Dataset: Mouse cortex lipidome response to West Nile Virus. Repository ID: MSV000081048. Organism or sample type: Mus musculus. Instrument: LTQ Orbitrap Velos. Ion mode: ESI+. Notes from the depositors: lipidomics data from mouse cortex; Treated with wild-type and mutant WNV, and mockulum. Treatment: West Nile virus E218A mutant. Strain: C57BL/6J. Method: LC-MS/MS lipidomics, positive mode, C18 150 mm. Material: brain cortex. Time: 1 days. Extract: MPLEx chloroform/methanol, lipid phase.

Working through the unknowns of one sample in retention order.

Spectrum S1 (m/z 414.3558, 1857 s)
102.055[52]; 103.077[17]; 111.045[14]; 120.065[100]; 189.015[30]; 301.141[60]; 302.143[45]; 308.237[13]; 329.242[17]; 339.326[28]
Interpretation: The ion is C24H48NO4+.

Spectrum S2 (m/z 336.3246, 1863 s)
95.085[28] C7H11+; 97.101[19] C7H13+; 109.101[26] C8H13+; 121.101[14] C9H13+; 123.117[19] C9H15+; 135.117[16] C10H15+; 149.132[12] C11H17+; 301.288[53] C22H37+ loss of H2O + NH3; 319.299[86] C22H39O+ loss of NH3; 336.325[100] precursor
Interpretation: A weak lead: FA 22:2 amide, C22H41NO, [M+H]+. (p = 0.55)

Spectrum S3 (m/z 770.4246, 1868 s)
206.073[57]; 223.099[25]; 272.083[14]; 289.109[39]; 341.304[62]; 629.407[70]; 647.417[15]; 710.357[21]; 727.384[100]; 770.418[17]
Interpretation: Losses from the precursor: C2H8NO4P to 629.407.

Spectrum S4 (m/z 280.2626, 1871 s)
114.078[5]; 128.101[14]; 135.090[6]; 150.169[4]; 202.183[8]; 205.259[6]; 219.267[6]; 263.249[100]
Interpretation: The ion is C18H34NO+. This scan alone may not settle the call. Much of the strong signal is not assigned to this ion.

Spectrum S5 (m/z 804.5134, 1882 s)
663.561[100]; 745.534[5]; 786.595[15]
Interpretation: Tentative composition C45H75NO9P+. This scan alone may not settle the call.

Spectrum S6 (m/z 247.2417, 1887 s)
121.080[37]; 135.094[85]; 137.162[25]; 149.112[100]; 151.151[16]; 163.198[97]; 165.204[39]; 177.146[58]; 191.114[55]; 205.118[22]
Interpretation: The ion is C18H31+. This scan alone may not settle the call. Much of the strong signal is not assigned to this ion.

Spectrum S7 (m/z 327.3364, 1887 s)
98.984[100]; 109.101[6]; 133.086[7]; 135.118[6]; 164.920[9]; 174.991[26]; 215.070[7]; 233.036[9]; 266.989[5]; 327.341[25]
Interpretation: Small ions: 109.101 C8H13+.

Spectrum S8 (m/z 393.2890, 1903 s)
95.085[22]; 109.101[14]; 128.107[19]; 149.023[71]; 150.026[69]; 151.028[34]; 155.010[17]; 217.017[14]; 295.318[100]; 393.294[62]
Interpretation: Small ions: 109.101 C8H13+, 95.085 C7H11+.

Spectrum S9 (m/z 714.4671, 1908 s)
119.085[21] C9H11+; 121.065[36] C8H9O+; 131.085[32] C10H11+; 173.132[39] C13H17+; 191.143[87] C13H19O+; 215.143[34] C15H19O+; 233.153[23] C15H21O2+; 341.304[84] C21H41O3+; 555.440[23] C36H59O4+; 573.451[100] C36H61O5+
Interpretation: Tentative composition C38H69NO9P+. (p = 0.70)

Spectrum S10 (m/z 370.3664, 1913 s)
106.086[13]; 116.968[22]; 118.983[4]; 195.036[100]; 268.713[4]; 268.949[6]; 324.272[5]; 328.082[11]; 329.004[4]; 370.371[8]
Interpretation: Tentative composition C23H48NO2+. This scan alone may not settle the call. Much of the strong signal is not assigned to this ion.

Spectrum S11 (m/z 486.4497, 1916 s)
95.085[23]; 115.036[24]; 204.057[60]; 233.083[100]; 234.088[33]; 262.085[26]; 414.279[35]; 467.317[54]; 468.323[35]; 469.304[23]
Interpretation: Tentative composition C29H60NO4+. This scan alone may not settle the call.

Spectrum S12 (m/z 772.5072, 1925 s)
95.086[4] C7H11+; 121.064[6] C8H9O+; 124.999[4] C2H6O4P+; 146.981[10]; 184.073[100] C5H15NO4P+; 257.189[5] C18H25O+; 266.284[63] C18H36N+; 284.295[3]; 364.260[46] C18H39NO4P+; 589.477[11]
Interpretation: A weak lead: PS 35:3, C41H74NO10P, [M+H]+. (p = 0.58)

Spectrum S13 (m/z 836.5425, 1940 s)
91.054[7] C7H7+; 95.085[15] C7H11+; 105.070[7] C8H9+; 109.101[6] C8H13+; 184.073[100] C5H15NO4P+; 341.304[15] C21H41O3+; 653.473[25]; 695.483[37] C36H72O10P+; 713.490[6] C43H70O6P+; 749.495[8]
Interpretation: Likely the lipid PS 40:6 (C46H78NO10P, [M+H]+). (p = 0.88)

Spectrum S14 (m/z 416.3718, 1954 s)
101.059[63] C5H9O2+; 111.044[100] C6H7O2+; 119.085[18] C9H11+; 128.953[14]; 129.054[96] C6H9O3+; 133.085[14]; 146.142[15]; 147.065[19] C6H11O4+; 316.303[12]; 400.357[33]
Interpretation: Likely formula C24H46O4 ([M+NH4]+, ion C24H50NO4+). Likely class: Fatty Acyls. (p = 0.83).
Structure candidates for C24H46O4 [M+NH4]+, most likely first: 0.07 6-octadecoxy-6-oxohexanoic acid, CCCCCCCCCCCCCCCCCCOC(=O)CCCCC(=O)O | 0.07 6-(16-methylheptadecoxy)-6-oxohexanoic acid, CC(C)CCCCCCCCCCCCCCCOC(=O)CCCCC(=O)O | 0.06 bis(7-methyloctyl) hexanedioate, CC(C)CCCCCCOC(=O)CCCCC(=O)OCCCCCCC(C)C | 0.80 not listed

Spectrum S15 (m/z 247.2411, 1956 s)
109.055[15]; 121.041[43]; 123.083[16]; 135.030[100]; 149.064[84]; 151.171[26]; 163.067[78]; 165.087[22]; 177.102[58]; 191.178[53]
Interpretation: The ion is C18H31+. This scan alone may not settle the call. Much of the strong signal is not assigned to this ion.

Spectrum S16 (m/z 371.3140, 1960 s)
101.060[47] C5H9O2+; 111.044[100] C6H7O2+; 112.047[39]; 116.107[19]; 129.054[79] C6H9O3+; 130.058[31]; 147.065[17] C6H11O4+; 195.036[15]; 196.039[17]; 283.261[9] C18H35O2+ loss of C4H8O2
Interpretation: [M+H]+ of C22H42O4; best candidate, uncertain: Di(2-ethylhexyl) adipate, CCCCC(CC)COC(=O)CCCCC(=O)OCC(CC)CCCC. Likely class: Fatty Acyls. (p = 0.69).
Structure candidates for C22H42O4 [M+H]+, most likely first: 0.69 Di(2-ethylhexyl) adipate, CCCCC(CC)COC(=O)CCCCC(=O)OCC(CC)CCCC | 0.08 Dioctyl adipate, CCCCCCCCOC(=O)CCCCC(=O)OCCCCCCCC | 0.23 not listed

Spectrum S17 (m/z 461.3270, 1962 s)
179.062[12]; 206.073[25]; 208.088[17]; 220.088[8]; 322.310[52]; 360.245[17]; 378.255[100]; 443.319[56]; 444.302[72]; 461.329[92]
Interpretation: Candidate ion formulas, none certain: C28H46ClN2O+ (score 0.48, explains 100%). Losses from the precursor: NH3 to 444.302, H2O to 443.319.

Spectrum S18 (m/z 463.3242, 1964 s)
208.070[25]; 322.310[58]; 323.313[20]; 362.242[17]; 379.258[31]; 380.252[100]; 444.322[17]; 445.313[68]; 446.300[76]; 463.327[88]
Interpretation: Candidate ion formulas, none certain: C23H44N4NaO4+ (score 0.15, explains 90%). Losses from the precursor: NH3 to 446.300.

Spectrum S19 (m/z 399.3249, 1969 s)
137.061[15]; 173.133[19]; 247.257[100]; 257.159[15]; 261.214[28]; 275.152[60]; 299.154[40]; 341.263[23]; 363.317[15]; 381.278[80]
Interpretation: The ion is C27H43O2+. This scan alone may not settle the call. Much of the strong signal is not assigned to this ion.

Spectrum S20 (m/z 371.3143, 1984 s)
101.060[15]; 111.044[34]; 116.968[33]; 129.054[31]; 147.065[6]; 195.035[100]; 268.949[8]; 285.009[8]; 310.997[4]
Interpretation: The ion is C22H43O4+. Much of the strong signal is not assigned to this ion.

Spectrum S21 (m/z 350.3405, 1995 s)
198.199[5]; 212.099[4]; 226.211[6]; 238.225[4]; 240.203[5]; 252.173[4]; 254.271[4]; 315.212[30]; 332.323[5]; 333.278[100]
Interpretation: The ion is C23H44NO+. This scan alone may not settle the call. Much of the strong signal is not assigned to this ion.

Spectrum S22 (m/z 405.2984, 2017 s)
95.086[7] C7H11+; 109.101[7] C8H13+; 114.128[31]; 128.953[8]; 135.117[5] C10H15+; 142.123[5]; 149.023[100] C8H5O3+; 208.070[9]; 322.210[14]; 388.259[15]
Interpretation: Tentative composition C25H41O4+. (p = 0.66)

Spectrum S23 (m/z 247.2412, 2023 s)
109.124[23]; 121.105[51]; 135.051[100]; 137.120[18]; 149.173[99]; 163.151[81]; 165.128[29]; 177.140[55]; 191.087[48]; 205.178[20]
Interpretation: The ion is C18H31+. This scan alone may not settle the call. Much of the strong signal is not assigned to this ion.

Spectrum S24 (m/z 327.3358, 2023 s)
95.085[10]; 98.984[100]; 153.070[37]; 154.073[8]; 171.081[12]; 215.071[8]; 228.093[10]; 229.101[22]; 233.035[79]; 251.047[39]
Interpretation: Small ions: 95.085 C7H11+.

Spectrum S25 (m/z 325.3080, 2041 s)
95.085[100] C7H11+; 97.101[53] C7H13+; 109.101[89] C8H13+; 111.117[22] C8H15+; 123.116[45] C9H15+; 137.132[29] C10H17+; 149.132[11] C11H17+; 151.147[17] C11H19+; 257.247[19] C16H33O2+ loss of C5H8; 271.261[14] C17H35O2+ loss of C4H6
Interpretation: Tentative composition C21H41O2+. (p = 0.79)

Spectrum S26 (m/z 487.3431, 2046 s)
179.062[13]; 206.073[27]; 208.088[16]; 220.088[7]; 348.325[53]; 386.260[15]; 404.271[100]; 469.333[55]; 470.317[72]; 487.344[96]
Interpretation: Candidate ion formulas, none certain: C30H48ClN2O+ (score 0.34, explains 100%). Losses from the precursor: NH3 to 470.317, H2O to 469.333.

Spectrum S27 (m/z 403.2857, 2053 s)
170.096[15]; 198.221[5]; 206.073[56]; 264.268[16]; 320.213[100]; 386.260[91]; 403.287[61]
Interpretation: Candidate ion formulas, none certain: C25H40ClN2+ (score 0.38, explains 93%). Losses from the precursor: NH3 to 386.260. Small ions: 170.096 C12H12N+.

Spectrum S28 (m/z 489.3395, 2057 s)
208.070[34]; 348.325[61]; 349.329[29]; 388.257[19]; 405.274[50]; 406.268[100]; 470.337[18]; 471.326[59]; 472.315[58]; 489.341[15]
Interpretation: Losses from the precursor: NH3 to 472.315.

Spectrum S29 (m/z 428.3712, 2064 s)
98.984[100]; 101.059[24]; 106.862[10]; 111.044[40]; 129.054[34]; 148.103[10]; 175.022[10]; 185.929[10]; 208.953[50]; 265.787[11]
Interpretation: Small ions: 111.044 C6H7O2+, 101.059 C5H9O2+.

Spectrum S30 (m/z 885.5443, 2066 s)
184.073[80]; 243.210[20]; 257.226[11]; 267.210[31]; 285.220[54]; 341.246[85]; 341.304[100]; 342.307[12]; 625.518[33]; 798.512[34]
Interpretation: No confident match or formula.

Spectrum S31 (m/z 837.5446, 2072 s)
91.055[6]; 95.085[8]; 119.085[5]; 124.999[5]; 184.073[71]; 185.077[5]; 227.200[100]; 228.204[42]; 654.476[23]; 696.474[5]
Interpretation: A weak lead: PS 40:6, C46H78NO10P, [M+H]+. What was isolated is the M+1 isotope of that ion. (p = 0.69)

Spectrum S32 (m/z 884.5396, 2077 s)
167.979[7]; 184.073[100] C5H15NO4P+; 185.076[10]; 341.303[17] C21H41O3+; 421.195[10] C33H25+; 465.234[8]; 508.277[9]; 526.287[8]; 600.228[10]; 797.504[31]
Interpretation: Tentative composition C50H79NO10P+. This scan alone may not settle the call. (p = 0.70)

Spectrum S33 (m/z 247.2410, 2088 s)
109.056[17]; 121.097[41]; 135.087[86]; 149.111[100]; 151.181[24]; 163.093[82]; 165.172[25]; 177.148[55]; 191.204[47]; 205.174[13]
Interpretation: The ion is C18H31+. This scan alone may not settle the call. Much of the strong signal is not assigned to this ion.

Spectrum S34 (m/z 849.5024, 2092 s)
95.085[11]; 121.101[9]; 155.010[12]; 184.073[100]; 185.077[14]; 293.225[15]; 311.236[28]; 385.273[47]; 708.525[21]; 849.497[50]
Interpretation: Small ions: 121.101 C9H13+, 95.085 C7H11+.
